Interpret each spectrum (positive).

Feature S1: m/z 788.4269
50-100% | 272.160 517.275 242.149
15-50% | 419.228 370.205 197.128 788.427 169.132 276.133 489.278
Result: Best ion formula, uncertain: C37H58N9O10+. Confidence 0.53. It comes off at 169 s.
Peaks: 788.427 = precursor | 242.149 = C11H20N3O3+ | 197.128 = C10H17N2O2+ | 169.132 = C9H17N2O+

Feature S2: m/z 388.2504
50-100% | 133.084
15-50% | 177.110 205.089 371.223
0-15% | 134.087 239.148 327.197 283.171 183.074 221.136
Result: Best ion formula, uncertain: C16H38NO9+. A better scan would help confirm this. Much of the strong signal is not assigned to this ion. It comes off at 146 s.

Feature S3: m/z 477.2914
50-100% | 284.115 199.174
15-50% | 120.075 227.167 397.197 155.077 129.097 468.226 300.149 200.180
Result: Unassigned. It comes off at 166 s.

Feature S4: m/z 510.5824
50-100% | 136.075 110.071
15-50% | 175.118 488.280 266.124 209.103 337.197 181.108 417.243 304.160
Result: No confident match or formula. It comes off at 147 s.

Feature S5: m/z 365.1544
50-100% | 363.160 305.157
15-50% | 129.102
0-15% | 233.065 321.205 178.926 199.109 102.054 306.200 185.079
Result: By mass alone: 102.054 C4H8NO2+. It comes off at 141 s.

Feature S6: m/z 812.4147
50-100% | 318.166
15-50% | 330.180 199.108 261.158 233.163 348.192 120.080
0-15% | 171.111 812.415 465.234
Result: Best ion formula, uncertain: C40H58N7O11+. Confidence 0.69. It comes off at 172 s.
Candidates for C40H57N7O11 [M+H]+, with the chance of each: CC(C)CC(NC(=O)C(N)Cc1ccccc1)C(=O)NC(CO)C(=O)NC(Cc1ccccc1)C(=O)N1CCCC1C(=O)NC(C(=O)NC(C(=O)O)C(C)O)C(C)O (in silico), p=13% | none of these, p=87%
Peaks: 812.415 = precursor | 330.180 = C18H24N3O3+ | 261.158 = C15H21N2O2+ | 233.163 = C14H21N2O+ | 199.108 = C9H15N2O3+ | 171.111 = C8H15N2O2+ | 120.080 = C8H10N+

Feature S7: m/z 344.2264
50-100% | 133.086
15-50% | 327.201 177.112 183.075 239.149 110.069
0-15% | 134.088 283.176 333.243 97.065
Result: Tentatively heptaethylene glycol, OCCOCCOCCOCCOCCOCCOCCO (C14H30O8, [M+NH4]+). A better scan would help confirm this. Confidence 0.53. It comes off at 134 s.
Candidates for C14H30O8 [M+NH4]+, with the chance of each: heptaethylene glycol, OCCOCCOCCOCCOCCOCCOCCO, p=53% | none of these, p=47%
Peaks: 327.201 = C14H31O8+ (NH3 lost) | 283.176 = C12H27O7+ (C2H7NO lost) | 239.149 = C10H23O6+ | 177.112 = C8H17O4+ | 133.086 = C6H13O3+ | 97.065 = C6H9O+

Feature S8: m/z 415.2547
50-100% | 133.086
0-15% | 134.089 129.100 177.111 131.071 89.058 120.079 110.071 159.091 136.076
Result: Likely Nonaethylene glycol, OCCOCCOCCOCCOCCOCCOCCOCCOCCO (C18H38O10, [M+H]+). Confidence 0.73. It comes off at 151 s.
Candidates for C18H38O10 [M+H]+, with the chance of each: Nonaethylene glycol, OCCOCCOCCOCCOCCOCCOCCOCCOCCO, p=73% | none of these, p=27%
Peaks: 177.111 = C8H17O4+ from *CCOCCOCCOCCO | 133.086 = C6H13O3+ from *CCOCCOCCO | 131.071 = C6H11O3+ | 89.058 = C4H9O2+ from *CCOCCO

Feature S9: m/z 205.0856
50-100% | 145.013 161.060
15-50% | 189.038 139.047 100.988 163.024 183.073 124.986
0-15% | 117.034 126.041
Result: Unknown. It comes off at 145 s.

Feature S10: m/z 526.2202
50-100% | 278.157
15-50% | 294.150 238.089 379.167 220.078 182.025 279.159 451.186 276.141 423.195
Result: Best ion formula, uncertain: C24H36N3O8S+. Confidence 0.65. It comes off at 195 s.
Peaks: 451.186 = C22H31N2O6S+ (C2H5NO2 lost) | 423.195 = C21H31N2O5S+ | 379.167 = C19H27N2O4S+ | 294.150 = C16H24NO2S+ | 220.078 = C12H14NOS+ | 182.025 = C8H8NO2S+

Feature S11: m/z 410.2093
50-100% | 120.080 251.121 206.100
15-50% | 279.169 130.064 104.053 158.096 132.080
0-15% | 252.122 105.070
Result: Tentatively Met-Phe-Leu, CSCCC(N)C(=O)NC(Cc1ccccc1)C(=O)NC(CC(C)C)C(=O)O or a related isomer (C20H31N3O4S, [M+H]+). Likely class: Polypeptides. Confidence 0.52. It comes off at 172 s.
Candidates for C20H31N3O4S [M+H]+, with the chance of each: Met-Phe-Leu, CSCCC(N)C(=O)NC(Cc1ccccc1)C(=O)NC(CC(C)C)C(=O)O, p=43% | Met-Phe-Ile, CCC(C)C(NC(=O)C(Cc1ccccc1)NC(=O)C(N)CCSC)C(=O)O, p=6% | none of these, p=51%
Peaks: 279.169 = C15H23N2O3+ | 251.121 = C13H19N2OS+ | 206.100 = C12H16NS+ | 158.096 = C11H12N+ | 132.080 = C9H10N+ | 130.064 = C9H8N+ | 120.080 = C8H10N+ | 105.070 = C8H9+ | 104.053 = C4H10NS+

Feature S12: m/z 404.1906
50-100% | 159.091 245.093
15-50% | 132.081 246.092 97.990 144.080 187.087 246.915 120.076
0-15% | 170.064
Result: Best ion formula, uncertain: C19H26N5O5+. A better scan would help confirm this. Confidence 0.69. It comes off at 131 s.
Peaks: 246.092 = C17H12NO+ | 245.093 = C13H13N2O3+ | 187.087 = C11H11N2O+ | 159.091 = C10H11N2+ | 144.080 = C10H10N+ | 132.081 = C9H10N+ | 120.076 = C3H10N3O2+

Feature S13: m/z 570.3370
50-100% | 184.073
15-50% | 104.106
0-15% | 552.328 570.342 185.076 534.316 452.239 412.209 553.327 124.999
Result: Tentatively the lipid LPC 18:1;O3 (C26H52NO10P, [M+H]+). Confidence 0.87. It comes off at 178 s.
Peaks: 570.342 = precursor | 552.328 = C26H51NO9P+ (H2O lost) | 534.316 = C26H49NO8P+ (2 H2O lost) | 452.239 = C20H39NO8P+ | 412.209 = C17H35NO8P+ | 124.999 = C2H6O4P+ | 104.106 = C5H14NO+

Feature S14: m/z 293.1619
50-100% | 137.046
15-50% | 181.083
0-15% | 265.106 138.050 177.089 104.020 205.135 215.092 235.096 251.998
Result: Not annotated. It comes off at 176 s.

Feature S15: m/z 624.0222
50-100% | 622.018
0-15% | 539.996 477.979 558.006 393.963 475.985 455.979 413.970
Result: Reads as inorganic or metal-containing ion. A better scan would help confirm this. Confidence 0.71. It comes off at 168 s.

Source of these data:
Organism: Homo sapiens
Mass spectrometer: maXis
Preparation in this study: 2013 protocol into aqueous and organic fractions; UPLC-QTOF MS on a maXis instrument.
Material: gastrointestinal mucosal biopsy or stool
Method: organic extract, maXis
Data set: Human dataset
